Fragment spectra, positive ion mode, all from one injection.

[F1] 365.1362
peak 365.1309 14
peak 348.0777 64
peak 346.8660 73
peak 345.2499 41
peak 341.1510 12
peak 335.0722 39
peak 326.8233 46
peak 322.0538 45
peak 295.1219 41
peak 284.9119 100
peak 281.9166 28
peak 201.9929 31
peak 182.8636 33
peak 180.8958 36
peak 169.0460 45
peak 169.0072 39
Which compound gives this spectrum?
Ion formula probably C20H22NaO5+. Another ion of the same compound would help confirm this. Some main peaks are unassigned, so the spectrum may be mixed. Elutes at 1.2 min.

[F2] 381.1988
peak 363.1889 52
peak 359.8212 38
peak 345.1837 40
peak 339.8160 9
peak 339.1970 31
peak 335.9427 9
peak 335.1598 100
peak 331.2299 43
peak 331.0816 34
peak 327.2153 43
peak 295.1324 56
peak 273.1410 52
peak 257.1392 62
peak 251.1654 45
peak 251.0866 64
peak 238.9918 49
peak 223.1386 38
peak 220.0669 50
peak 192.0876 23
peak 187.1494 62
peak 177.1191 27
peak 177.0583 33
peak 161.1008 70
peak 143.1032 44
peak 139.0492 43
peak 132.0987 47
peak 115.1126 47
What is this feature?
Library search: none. Formula: undetermined. Neutral losses: H2O to 363.1889. Small ions: 115.1126 C7H15O+. Elutes at 2.8 min.

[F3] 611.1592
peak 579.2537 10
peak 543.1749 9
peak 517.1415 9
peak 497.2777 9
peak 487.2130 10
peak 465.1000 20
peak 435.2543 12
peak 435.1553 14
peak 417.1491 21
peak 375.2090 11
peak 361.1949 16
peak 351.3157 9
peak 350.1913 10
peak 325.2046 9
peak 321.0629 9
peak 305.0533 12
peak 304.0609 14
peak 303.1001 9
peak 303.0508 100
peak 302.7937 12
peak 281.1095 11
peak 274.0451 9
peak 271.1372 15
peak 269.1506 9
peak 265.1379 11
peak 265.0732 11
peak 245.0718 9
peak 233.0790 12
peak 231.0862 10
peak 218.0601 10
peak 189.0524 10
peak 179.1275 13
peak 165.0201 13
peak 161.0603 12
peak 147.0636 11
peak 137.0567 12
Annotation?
Ion formula probably C27H31O16+. Class: Flavonoids. Confidence 0.88. Elutes at 2.9 min.
Peak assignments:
m/z 147.0636 C6H11O4+
m/z 161.0603 C10H9O2+
m/z 179.1275 C8H19O4+
m/z 231.0862 C10H15O6+
m/z 233.0790 C13H13O4+
m/z 303.0508 C15H11O7+
m/z 303.1001 C20H15O3+
m/z 321.0629 C15H13O8+
m/z 465.1000 C21H21O12+

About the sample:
Sample origin: Homo sapiens
MS platform: maXis
Study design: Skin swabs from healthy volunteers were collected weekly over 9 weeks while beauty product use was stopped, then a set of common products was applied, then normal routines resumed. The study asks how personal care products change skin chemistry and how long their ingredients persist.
Method: C18 positive ESI, maXis Q-TOF
Material: skin swab, Arm
Treatment: common beauty products applied
Time: week 5.5
Clinical group: healthy
Study: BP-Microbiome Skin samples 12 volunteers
